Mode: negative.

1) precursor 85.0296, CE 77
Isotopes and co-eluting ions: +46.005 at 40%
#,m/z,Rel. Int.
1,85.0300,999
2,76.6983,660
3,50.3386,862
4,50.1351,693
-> The ion is C4H5O2-. This scan alone may not settle the call. Much of the strong signal is not assigned to this ion. Retention time: 1124 s.

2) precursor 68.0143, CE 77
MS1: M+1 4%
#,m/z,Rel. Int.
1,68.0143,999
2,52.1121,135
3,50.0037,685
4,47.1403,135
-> Ion C3H2NO-, likely [M-H]- of C3H3NO; structure open. This scan alone may not settle the call. Retention time: 1124 s.
Fragment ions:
50.0037 = C3N- (loss of H2O)
68.0143 = precursor

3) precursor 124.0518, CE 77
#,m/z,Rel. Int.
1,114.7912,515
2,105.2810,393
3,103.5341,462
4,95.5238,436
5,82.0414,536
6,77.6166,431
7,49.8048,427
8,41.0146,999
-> Ion C5H6N3O-, likely [M-H]- of C5H7N3O; structure open. The spectrum may be mixed. Retention time: 1124 s.

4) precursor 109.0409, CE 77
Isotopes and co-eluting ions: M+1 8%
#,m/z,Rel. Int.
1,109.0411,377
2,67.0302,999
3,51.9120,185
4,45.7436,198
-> Ion C5H5N2O-, likely [M-H]- of C5H6N2O; structure open. This scan alone may not settle the call. Retention time: 1125 s.
Fragment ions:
67.0302 = C3H3N2- (loss of C2H2O)
109.0411 = precursor
Structure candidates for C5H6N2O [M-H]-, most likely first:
1-(1H-pyrazol-5-yl)ethanone, CC(=O)c1ccn[nH]1 8%
1-(1H-imidazol-5-yl)ethanone, CC(=O)c1cnc[nH]1 4%
1-Acetylimidazole, CC(=O)n1ccnc1 4%
not listed 84%

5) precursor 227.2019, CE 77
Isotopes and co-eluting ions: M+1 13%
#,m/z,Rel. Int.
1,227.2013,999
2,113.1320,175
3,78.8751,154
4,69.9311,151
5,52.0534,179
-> The ion is C14H27O2-. Retention time: 1125 s.

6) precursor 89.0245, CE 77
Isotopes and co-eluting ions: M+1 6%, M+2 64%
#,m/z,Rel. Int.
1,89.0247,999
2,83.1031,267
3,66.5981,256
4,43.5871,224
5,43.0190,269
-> The ion is C3H5O3-. This scan alone may not settle the call. Retention time: 1125 s.

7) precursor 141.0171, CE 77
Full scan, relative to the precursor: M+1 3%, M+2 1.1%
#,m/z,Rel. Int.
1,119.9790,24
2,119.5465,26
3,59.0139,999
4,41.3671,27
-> Tentative composition C4H6NaO4-. Another ion of the same compound would help confirm this. Retention time: 1126 s.
Fragment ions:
59.0139 = C2H3O2- (loss of C2H3NaO2)

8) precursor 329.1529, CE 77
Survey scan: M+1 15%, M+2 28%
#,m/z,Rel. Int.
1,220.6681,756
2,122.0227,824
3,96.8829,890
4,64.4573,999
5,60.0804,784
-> Tentative composition C17H26ClO4-. This scan alone may not settle the call. Much of the strong signal is not assigned to this ion. Retention time: 1126 s.

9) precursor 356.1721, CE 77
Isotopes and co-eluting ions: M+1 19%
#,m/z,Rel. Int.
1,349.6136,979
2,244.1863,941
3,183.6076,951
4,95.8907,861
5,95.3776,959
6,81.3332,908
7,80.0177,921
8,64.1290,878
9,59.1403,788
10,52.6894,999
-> Tentative composition C17H26NO7-. This scan alone may not settle the call. Much of the strong signal is not assigned to this ion. Retention time: 1126 s.

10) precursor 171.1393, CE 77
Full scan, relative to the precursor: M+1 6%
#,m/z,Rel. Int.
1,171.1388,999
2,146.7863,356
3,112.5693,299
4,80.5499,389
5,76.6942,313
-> The ion is C10H19O2-. This scan alone may not settle the call. Retention time: 1126 s.

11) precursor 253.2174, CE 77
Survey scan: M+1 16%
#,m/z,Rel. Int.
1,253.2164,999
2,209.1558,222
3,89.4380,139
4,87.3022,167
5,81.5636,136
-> The ion is C16H29O2-. This scan alone may not settle the call. Retention time: 1126 s.

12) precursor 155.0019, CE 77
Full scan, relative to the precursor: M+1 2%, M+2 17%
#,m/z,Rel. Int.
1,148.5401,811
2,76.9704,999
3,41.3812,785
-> The ion is C3H7O5S-. This scan alone may not settle the call. Retention time: 1127 s.

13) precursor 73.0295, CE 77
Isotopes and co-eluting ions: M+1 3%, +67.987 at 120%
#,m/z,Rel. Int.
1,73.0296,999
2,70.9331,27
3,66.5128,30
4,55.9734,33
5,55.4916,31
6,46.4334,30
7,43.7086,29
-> The ion is C3H5O2-. This scan alone may not settle the call. Retention time: 1127 s.

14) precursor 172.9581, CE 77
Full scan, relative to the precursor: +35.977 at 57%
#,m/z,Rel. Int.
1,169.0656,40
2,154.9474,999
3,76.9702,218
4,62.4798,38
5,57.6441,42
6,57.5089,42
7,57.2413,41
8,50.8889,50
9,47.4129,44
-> Tentative composition C2H5O5S2-. This scan alone may not settle the call. Retention time: 1127 s.
Fragment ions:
76.9702 = CHO2S- (loss of CH4O3S)
154.9474 = C2H3O4S2- (loss of H2O)

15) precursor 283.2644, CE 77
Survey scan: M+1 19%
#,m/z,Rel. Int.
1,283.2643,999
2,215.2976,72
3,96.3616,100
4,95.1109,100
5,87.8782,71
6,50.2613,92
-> The ion is C18H35O2-. This scan alone may not settle the call. Retention time: 1127 s.

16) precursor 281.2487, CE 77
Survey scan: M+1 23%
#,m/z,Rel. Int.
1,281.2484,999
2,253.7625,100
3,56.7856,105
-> The ion is C18H33O2-. This scan alone may not settle the call. Retention time: 1128 s.

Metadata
Species: Escherichia coli
Instrument: Thermo Orbitrap Exploris 240
Preparation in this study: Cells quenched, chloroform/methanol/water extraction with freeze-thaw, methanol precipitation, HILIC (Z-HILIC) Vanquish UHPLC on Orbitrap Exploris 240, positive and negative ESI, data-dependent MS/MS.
Dose: 4x MIC
Strain: clinical isolate
Time: 0 h
Material: bacterial cell pellet
Project: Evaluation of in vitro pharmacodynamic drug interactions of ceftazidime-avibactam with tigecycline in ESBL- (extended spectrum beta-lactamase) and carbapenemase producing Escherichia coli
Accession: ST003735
